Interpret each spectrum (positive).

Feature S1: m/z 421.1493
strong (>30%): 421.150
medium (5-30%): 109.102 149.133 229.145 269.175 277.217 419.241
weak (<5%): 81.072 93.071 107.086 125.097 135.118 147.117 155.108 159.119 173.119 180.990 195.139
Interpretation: Ion formula probably C19H26NaO9+. A better scan would help confirm this. It comes off at 4.5 min.
Peak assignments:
93.071: C7H9+
107.086: C8H11+
109.102: C8H13+
125.097: C8H13O+
135.118: C10H15+
147.117: C11H15+
149.133: C11H17+
195.139: C12H19O2+
229.145: C12H21O4+ (C7H5NaO5 lost)
269.175: C15H25O4+ (C4HNaO5 lost)
421.150: C19H26NaO9+ precursor

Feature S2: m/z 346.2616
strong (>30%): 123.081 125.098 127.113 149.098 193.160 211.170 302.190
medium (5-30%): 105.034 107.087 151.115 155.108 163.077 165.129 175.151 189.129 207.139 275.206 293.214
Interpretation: Ion formula probably C18H36NO5+. A better scan would help confirm this. It comes off at 4.3 min.

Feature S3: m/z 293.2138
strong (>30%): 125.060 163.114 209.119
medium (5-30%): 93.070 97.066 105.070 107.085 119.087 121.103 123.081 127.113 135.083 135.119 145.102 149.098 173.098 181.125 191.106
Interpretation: Ion formula probably C18H29O3+. It comes off at 4.3 min.
Peak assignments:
93.070: C7H9+
97.066: C6H9O+ (C12H20O2 lost)
105.070: C8H9+ (C10H20O3 lost)
107.085: C8H11+ (C10H18O3 lost)
119.087: C9H11+ (C9H18O3 lost)
123.081: C8H11O+ (C10H18O2 lost)
125.060: C7H9O2+ (C11H20O lost)
127.113: C8H15O+ (C10H14O2 lost)
145.102: C11H13+ (C7H16O3 lost)
191.106: C12H15O2+ (C6H14O lost)

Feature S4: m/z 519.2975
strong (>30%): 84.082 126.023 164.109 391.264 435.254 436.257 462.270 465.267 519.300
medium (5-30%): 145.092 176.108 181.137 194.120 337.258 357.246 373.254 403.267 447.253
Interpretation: Losses from the precursor: 3 H2O to 465.267, C6H10O5 to 357.246. Low-mass fragments fit 84.082 C5H10N+. It comes off at 4.2 min.

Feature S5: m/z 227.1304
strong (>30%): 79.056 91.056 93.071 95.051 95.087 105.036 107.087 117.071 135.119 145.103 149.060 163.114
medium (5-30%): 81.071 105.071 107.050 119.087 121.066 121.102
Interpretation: Losses from the precursor: CH2O2 + H2O to 163.114, C5H8O4 to 95.087. Low-mass fragments fit 121.066 C8H9O+, 107.050 C7H7O+, 81.071 C6H9+. It comes off at 4.1 min.

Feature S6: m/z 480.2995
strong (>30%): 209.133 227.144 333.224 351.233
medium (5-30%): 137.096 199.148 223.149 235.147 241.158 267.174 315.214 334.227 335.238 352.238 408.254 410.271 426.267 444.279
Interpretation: Losses from the precursor: 2 H2O to 444.279, 3 H2O to 426.267. It comes off at 4.4 min.

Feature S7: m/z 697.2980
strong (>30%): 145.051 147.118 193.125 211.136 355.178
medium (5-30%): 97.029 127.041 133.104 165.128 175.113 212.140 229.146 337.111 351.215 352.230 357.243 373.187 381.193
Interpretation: Low-mass fragments fit 165.128 C11H17O+, 97.029 C5H5O2+. It comes off at 4.3 min.

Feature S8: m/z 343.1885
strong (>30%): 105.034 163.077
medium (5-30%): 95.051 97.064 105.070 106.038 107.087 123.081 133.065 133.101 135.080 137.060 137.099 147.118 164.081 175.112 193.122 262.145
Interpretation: Ion formula probably C14H32O7P+. This spectrum alone may not be enough to confirm it. It comes off at 4.4 min.
Peak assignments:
97.064: C6H9O+
105.034: C7H5O+
105.070: C8H9+
123.081: C8H11O+
133.065: C9H9O+
133.101: C10H13+
135.080: C9H11O+
137.060: C8H9O2+
175.112: C12H15O+ (C2H17O6P lost)
193.122: C12H17O2+ (C2H15O5P lost)
Candidates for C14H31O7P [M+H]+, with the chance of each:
bis(2-butoxyethyl) 2-hydroxyethyl phosphate, CCCCOCCOP(=O)(OCCO)OCCOCCCC 0.12
something else 0.88

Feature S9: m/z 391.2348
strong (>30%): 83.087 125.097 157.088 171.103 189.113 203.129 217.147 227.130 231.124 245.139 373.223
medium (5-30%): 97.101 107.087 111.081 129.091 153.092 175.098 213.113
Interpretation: Ion formula probably C19H35O8+. It comes off at 4.4 min.
Peak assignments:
83.087: C6H11+
97.101: C7H13+
111.081: C7H11O+
125.097: C8H13O+
129.091: C7H13O2+
189.113: C9H17O4+
203.129: C10H19O4+ (C9H16O4 lost)
213.113: C11H17O4+ (C8H18O4 lost)
231.124: C11H19O5+ (C8H16O3 lost)
245.139: C12H21O5+ (C7H14O3 lost)
373.223: C19H33O7+ (H2O lost)

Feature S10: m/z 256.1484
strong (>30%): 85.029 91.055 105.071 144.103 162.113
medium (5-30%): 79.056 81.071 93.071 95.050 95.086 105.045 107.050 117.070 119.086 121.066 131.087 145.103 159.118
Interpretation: Low-mass fragments fit 119.086 C9H11+, 107.050 C7H7O+, 105.071 C8H9+, 95.086 C7H11+, 95.050 C6H7O+, 93.071 C7H9+, 91.055 C7H7+. It comes off at 4.4 min.

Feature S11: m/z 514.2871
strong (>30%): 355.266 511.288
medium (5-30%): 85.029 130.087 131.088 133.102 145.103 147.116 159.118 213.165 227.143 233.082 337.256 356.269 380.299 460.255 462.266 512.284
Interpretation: Ion formula probably C26H44NO7S+. A better scan would help confirm this. It comes off at 4.4 min.
Peak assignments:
85.029: C4H5O2+
130.087: C6H12NO2+
131.088: C7H15S+
133.102: C10H13+
213.165: C13H25S+
227.143: C16H19O+
233.082: C13H13O4+
355.266: C21H39O2S+ (C5H5NO5 lost)

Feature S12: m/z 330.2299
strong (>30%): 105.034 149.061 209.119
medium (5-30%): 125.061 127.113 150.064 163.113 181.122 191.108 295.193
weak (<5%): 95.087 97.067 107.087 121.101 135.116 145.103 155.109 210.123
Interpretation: Ion formula probably C17H32NO5+. A better scan would help confirm this. It comes off at 4.4 min.

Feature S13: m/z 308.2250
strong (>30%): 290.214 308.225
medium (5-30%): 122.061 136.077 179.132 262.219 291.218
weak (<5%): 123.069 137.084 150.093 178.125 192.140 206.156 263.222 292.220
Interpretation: Ranked ion formulas (unconfirmed): C15H34NO3S+ 0.13. Losses from the precursor: H2O to 290.214, CH2O2 to 262.219. Low-mass fragments fit 122.061 C7H8NO+. It comes off at 4.2 min.

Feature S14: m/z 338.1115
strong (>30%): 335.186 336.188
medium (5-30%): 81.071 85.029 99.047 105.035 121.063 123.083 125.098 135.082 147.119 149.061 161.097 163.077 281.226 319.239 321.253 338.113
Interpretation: Low-mass fragments fit 85.029 C4H5O2+, 81.071 C6H9+. It comes off at 4.3 min.

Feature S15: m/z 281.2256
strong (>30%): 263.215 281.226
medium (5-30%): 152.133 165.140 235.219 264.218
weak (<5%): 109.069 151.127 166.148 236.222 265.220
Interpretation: Losses from the precursor: H2O to 263.215, CH2O2 to 235.219. It comes off at 4.1 min.

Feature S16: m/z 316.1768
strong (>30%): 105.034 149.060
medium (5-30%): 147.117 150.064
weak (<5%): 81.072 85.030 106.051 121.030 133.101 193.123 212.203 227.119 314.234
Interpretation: [M+NH4]+ of C15H22O6, probably 2-[2-[2-(2-hydroxyethoxy)ethoxy]ethoxy]ethyl benzoate, O=C(OCCOCCOCCOCCO)c1ccccc1. It comes off at 4.6 min.
Peak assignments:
105.034: C7H5O+ benzoyl
133.101: C10H13+ (C5H13NO6 lost)
147.117: C11H15+ (C4H11NO6 lost)
149.060: C9H9O2+ (C6H17NO4 lost)
Candidates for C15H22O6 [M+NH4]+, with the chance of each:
2-[2-[2-(2-hydroxyethoxy)ethoxy]ethoxy]ethyl benzoate, O=C(OCCOCCOCCOCCO)c1ccccc1 0.76
something else 0.24

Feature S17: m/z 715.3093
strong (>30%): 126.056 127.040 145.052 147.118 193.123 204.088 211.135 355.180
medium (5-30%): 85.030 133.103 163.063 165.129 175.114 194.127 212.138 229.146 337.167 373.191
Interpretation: Low-mass fragments fit 127.040 C6H7O3+, 126.056 C6H8NO2+. It comes off at 4.3 min.

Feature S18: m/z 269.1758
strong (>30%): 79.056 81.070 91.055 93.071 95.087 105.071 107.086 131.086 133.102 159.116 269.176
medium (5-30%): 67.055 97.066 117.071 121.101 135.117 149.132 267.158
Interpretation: Ion formula probably C15H25O4+. A better scan would help confirm this. It comes off at 4.5 min.
Peak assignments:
67.055: C5H7+
81.070: C6H9+ (C9H16O4 lost)
91.055: C7H7+ (C8H18O4 lost)
93.071: C7H9+ (C8H16O4 lost)
95.087: C7H11+ (C8H14O4 lost)
107.086: C8H11+ (C7H14O4 lost)
117.071: C9H9+ (C6H16O4 lost)
121.101: C9H13+ (C6H12O4 lost)
131.086: C10H11+ (C5H14O4 lost)
133.102: C10H13+ (C5H12O4 lost)
135.117: C10H15+ (C5H10O4 lost)
149.132: C11H17+ (C4H8O4 lost)
159.116: C12H15+ (C3H10O4 lost)
269.176: C15H25O4+ precursor

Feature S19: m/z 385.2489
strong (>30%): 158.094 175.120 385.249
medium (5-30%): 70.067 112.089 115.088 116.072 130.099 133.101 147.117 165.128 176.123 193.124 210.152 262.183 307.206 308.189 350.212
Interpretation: Ranked ion formulas (unconfirmed): C23H33N2O3+ 0.58. The first would be C23H32N2O3 as [M+H]+. Assuming C23H33N2O3+: fragments: 350.212 C23H28NO2+, 307.206 C22H27O+, 193.124 C12H17O2+, 165.128 C11H17O+, 147.117 C11H15+, 133.101 C10H13+. Losses from the precursor: H2O + NH3 to 350.212. It comes off at 4.2 min.

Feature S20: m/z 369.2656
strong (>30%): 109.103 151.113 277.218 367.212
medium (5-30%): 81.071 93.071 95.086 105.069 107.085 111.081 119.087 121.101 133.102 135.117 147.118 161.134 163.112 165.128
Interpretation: Ion C21H37O5+, likely [M+H]+ of C21H36O5; structure open. It comes off at 4.5 min.
Peak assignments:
81.071: C6H9+
95.086: C7H11+
105.069: C8H9+
107.085: C8H11+
111.081: C7H11O+
121.101: C9H13+
133.102: C10H13+
135.117: C10H15+
147.118: C11H15+
151.113: C10H15O+
163.112: C11H15O+
165.128: C11H17O+
277.218: C18H29O2+ (C3H8O3 lost)

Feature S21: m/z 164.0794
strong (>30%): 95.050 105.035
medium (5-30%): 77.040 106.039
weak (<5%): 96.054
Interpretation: Ion formula probably C10H11O2+. The selected precursor is its M+1 isotope peak. It comes off at 4.5 min.

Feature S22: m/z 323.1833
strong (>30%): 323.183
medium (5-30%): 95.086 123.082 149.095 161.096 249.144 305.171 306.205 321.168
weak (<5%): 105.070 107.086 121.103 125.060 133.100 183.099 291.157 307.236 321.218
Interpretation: Ion formula probably C18H27O5+. A better scan would help confirm this. It comes off at 4.1 min.

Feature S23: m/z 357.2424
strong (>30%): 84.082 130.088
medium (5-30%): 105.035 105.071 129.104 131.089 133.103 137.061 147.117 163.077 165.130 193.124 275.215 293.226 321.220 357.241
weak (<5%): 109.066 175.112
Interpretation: Losses from the precursor: CH2O2 + H2O to 293.226. Low-mass fragments fit 147.117 C11H15+, 105.071 C8H9+. It comes off at 4.2 min.

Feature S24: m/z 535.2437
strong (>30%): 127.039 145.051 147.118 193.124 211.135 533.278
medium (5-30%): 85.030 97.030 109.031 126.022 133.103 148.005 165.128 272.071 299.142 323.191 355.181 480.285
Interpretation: Losses from the precursor: C6H12O6 to 355.181, C12H20O10 to 211.135. It comes off at 4.3 min.

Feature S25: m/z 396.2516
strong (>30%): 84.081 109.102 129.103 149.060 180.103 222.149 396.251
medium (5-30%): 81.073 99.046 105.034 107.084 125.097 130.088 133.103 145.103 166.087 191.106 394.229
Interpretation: Ion formula probably C20H34N3O5+. A better scan would help confirm this. It comes off at 4.5 min.
Peak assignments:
84.081: C5H10N+
105.034: C7H5O+
107.084: C8H11+
109.102: C8H13+
129.103: C6H13N2O+
149.060: C9H9O2+
166.087: C9H12NO2+
180.103: C10H14NO2+
191.106: C12H15O2+
222.149: C13H20NO2+ (C7H14N2O3 lost)
396.251: C20H34N3O5+ precursor

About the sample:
Sample origin: Homo sapiens
Mass spectrometer: maXis
Preparation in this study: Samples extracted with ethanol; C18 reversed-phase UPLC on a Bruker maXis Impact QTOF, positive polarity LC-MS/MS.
Clinical group: healthy late preterm infant
Method: C18 RP-UPLC maXis Impact positive mode
Material: feces
